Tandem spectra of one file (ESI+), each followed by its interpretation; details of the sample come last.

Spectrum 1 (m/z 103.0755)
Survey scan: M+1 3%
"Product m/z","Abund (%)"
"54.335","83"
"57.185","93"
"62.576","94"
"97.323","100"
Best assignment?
Ion formula C5H11O2+; adduct and structure open. This scan alone may not settle the call. Much of the strong signal is not assigned to this ion. Observed at 824 s. Collision energy 35.

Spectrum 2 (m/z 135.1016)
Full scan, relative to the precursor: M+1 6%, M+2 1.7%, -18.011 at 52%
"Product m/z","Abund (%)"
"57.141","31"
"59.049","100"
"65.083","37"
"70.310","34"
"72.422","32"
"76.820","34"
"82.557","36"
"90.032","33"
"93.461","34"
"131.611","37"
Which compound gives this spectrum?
Ion C6H15O3+, likely [M+H]+ of C6H14O3; structure open. Much of the strong signal is not assigned to this ion. Observed at 823 s. Collision energy 35.

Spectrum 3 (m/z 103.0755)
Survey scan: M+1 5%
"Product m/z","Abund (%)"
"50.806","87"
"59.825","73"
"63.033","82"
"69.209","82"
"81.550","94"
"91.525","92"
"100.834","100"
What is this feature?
Ion formula C5H11O2+; adduct and structure open. This scan alone may not settle the call. Much of the strong signal is not assigned to this ion. Observed at 829 s. Collision energy 35.

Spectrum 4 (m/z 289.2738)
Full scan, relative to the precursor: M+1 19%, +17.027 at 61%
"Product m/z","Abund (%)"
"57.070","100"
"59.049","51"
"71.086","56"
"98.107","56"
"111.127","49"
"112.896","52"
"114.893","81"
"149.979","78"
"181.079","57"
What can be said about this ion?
Best ion formula, uncertain: C17H37O3+. This scan alone may not settle the call. Much of the strong signal is not assigned to this ion. Observed at 822 s. Collision energy 35.

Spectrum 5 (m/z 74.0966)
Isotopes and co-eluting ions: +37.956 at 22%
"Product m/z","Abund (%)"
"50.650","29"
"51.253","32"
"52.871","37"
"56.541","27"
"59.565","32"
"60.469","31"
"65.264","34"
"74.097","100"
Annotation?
Ion formula C4H12N+; adduct and structure open. This scan alone may not settle the call. Much of the strong signal is not assigned to this ion. Observed at 835 s. Collision energy 35.

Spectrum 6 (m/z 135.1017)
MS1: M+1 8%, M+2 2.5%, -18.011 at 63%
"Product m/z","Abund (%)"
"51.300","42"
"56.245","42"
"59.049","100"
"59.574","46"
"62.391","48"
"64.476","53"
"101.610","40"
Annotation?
Ion formula C6H15O3+; adduct and structure open. This scan alone may not settle the call. Much of the strong signal is not assigned to this ion. Observed at 834 s. Collision energy 35.

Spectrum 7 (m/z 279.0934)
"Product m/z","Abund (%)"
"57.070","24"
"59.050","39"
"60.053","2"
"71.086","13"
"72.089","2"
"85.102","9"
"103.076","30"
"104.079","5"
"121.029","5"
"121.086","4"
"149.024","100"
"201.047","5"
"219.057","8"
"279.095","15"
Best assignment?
Best ion formula, uncertain: C18H16OP+. Much of the strong signal is not assigned to this ion. The spectrum may be mixed. Observed at 832 s. Collision energy 35.

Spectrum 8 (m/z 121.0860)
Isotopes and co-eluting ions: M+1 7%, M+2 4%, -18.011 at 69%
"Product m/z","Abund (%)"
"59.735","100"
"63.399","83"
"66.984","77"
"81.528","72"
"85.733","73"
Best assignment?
Ion formula C5H13O3+; adduct and structure open. This scan alone may not settle the call. Much of the strong signal is not assigned to this ion. Observed at 830 s. Collision energy 35.

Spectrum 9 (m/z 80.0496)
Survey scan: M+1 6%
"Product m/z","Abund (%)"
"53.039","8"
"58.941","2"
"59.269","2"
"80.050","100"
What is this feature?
Ion formula C5H6N+; adduct and structure open. This scan alone may not settle the call. Observed at 823 s. Collision energy 35.
Fragment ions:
- 80.050 precursor
- 53.039 C4H5+ loss of HCN

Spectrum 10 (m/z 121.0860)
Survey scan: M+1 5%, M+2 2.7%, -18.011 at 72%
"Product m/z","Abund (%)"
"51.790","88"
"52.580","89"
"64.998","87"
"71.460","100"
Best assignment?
Best ion formula, uncertain: C5H13O3+. This scan alone may not settle the call. Much of the strong signal is not assigned to this ion. Observed at 835 s. Collision energy 35.

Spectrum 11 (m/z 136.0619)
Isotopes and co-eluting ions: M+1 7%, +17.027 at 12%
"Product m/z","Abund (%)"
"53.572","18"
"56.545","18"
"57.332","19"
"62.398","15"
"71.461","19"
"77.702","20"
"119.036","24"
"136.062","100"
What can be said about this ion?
Ion formula C5H6N5+; adduct and structure open. This scan alone may not settle the call. Observed at 822 s. Collision energy 35.

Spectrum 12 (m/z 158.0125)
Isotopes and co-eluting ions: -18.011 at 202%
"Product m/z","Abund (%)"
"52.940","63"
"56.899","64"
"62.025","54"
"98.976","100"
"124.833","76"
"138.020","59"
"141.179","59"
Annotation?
Likely inorganic or metal-containing ion. Observed at 822 s. Collision energy 35.

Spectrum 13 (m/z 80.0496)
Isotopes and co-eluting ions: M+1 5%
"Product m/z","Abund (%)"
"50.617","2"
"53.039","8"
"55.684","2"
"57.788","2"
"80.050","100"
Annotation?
Ion formula C5H6N+; adduct and structure open. This scan alone may not settle the call. Observed at 829 s. Collision energy 35.
Fragment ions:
- 80.050 precursor
- 53.039 C4H5+ loss of HCN

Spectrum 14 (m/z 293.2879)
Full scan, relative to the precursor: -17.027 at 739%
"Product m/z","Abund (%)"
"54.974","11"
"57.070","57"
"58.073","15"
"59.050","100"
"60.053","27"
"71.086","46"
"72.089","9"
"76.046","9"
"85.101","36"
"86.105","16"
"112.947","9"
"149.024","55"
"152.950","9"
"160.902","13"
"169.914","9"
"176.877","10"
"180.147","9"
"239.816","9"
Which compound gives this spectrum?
Ion C16H38NO3+, likely [M+NH4]+ of C16H34O3; structure open. The selected precursor is its M+1 isotope peak. Observed at 824 s. Collision energy 35.

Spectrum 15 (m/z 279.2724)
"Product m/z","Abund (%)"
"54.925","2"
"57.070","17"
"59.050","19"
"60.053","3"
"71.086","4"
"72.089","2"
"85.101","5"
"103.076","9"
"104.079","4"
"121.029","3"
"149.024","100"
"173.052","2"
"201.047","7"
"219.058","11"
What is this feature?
Ion formula C15H36NO3+; adduct and structure open. The selected precursor is its M+1 isotope peak. The spectrum may be mixed. Observed at 827 s. Collision energy 35.

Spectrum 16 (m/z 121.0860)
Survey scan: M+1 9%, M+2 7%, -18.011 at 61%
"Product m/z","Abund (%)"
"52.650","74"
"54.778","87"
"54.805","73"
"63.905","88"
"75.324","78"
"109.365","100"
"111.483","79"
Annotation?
Ion formula C5H13O3+; adduct and structure open. This ion alone may not settle the call. Much of the strong signal is not assigned to this ion. Observed at 825 s. Collision energy 35.

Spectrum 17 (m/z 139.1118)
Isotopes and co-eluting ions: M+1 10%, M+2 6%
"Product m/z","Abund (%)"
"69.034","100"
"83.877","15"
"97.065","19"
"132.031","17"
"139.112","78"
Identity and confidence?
Tentatively Isophorone, CC1=CC(=O)CC(C)(C)C1 or a related isomer (C9H14O, [M+H]+). Observed at 822 s. Collision energy 35.
Fragment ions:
- 139.112 precursor
- 97.065 C6H9O+ loss of C3H6
- 69.034 C4H5O+ loss of C5H10
Chance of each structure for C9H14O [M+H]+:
- Isophorone, CC1=CC(=O)CC(C)(C)C1 (48%)
- none of these (52%)

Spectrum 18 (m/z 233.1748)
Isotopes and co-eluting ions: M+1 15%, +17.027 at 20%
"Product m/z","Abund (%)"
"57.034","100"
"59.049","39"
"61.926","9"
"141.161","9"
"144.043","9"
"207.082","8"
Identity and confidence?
Best ion formula, uncertain: C12H25O4+. Observed at 830 s. Collision energy 35.
Fragment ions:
- 59.049 C3H7O+ loss of C9H18O3
- 57.034 C3H5O+ loss of C9H20O3
Chance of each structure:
- Tetrapropylene glycol, CC(O)COC(C)COC(C)COC(C)CO as [M+H-H2O]+ (4%)
- 3-[3-(3-prop-2-enoxypropoxy)propoxy]propan-1-ol, C=CCOCCCOCCCOCCCO as [M+H]+ (4%)
- CC=COC(C)COCC(C)OCC(C)O as [M+H]+ (in silico) (3%)
- none of these (89%)

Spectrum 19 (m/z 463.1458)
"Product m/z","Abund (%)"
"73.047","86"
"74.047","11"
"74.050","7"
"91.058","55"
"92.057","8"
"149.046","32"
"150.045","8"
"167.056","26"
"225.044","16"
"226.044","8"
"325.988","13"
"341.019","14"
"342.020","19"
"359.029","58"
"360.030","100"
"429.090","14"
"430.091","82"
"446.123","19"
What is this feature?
Likely siloxane background ion. Observed at 825 s. Collision energy 35.

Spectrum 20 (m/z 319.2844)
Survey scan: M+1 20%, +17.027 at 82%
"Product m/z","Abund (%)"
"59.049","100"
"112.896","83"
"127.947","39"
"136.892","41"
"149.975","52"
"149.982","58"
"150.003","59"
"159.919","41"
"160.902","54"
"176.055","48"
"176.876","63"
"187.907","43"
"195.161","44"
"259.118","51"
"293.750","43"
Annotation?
Best ion formula, uncertain: C18H39O4+. This ion alone may not settle the call. Much of the strong signal is not assigned to this ion. Observed at 831 s. Collision energy 35.

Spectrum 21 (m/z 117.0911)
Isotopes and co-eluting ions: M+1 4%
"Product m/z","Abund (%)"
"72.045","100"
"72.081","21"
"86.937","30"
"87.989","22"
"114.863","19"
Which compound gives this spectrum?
Ion C6H13O2+, likely [M+H]+ of C6H12O2; structure open. Much of the strong signal is not assigned to this ion. Observed at 836 s. Collision energy 35.

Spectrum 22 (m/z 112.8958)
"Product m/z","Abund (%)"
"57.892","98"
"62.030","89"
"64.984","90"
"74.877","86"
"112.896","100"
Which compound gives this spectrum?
Likely inorganic or metal-containing ion. Observed at 830 s. Collision energy 35.

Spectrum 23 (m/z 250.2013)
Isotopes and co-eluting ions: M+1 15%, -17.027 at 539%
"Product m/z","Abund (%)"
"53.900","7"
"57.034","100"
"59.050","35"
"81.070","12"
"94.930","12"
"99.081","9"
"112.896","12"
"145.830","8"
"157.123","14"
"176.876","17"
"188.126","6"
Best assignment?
Best ion formula, uncertain: C12H28NO4+. Observed at 827 s. Collision energy 35.
Fragment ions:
- 157.123 C9H17O2+ loss of C3H11NO2
- 99.081 C6H11O+ loss of C6H17NO3
- 81.070 C6H9+ loss of C6H19NO4
- 59.050 C3H7O+ loss of C9H21NO3
- 57.034 C3H5O+ loss of C9H23NO3
Chance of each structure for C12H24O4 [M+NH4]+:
- C=CCOCC(C)OCC(C)OCC(C)O (31%)
- 2-[2-(2-prop-2-enoxypropoxy)propoxy]propan-1-ol, C=CCOC(C)COC(C)COC(C)CO (5%)
- none of these (64%)

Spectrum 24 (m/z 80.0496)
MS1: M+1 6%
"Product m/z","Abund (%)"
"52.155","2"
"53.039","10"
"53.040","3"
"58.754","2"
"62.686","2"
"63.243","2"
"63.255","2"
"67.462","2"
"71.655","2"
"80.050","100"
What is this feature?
Ion formula C5H6N+; adduct and structure open. This scan alone may not settle the call. Observed at 834 s. Collision energy 35.

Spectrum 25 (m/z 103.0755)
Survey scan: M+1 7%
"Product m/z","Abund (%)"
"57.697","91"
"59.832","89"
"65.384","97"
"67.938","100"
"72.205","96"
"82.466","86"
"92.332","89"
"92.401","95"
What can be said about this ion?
Ion formula C5H11O2+; adduct and structure open. This scan alone may not settle the call. Much of the strong signal is not assigned to this ion. Observed at 834 s. Collision energy 35.

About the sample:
Organism or sample type: Vibrio cholerae
Mass spectrometer: Thermo Fusion Orbitrap
Study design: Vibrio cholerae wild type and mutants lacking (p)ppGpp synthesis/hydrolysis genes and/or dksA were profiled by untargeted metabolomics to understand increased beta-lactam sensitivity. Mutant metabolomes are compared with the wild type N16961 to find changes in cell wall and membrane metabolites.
Sample metadata: method: hilic pos; material: bacterial cells; strain: N16961 background; factor: mutanat; sample source: Bacterial origin
Title: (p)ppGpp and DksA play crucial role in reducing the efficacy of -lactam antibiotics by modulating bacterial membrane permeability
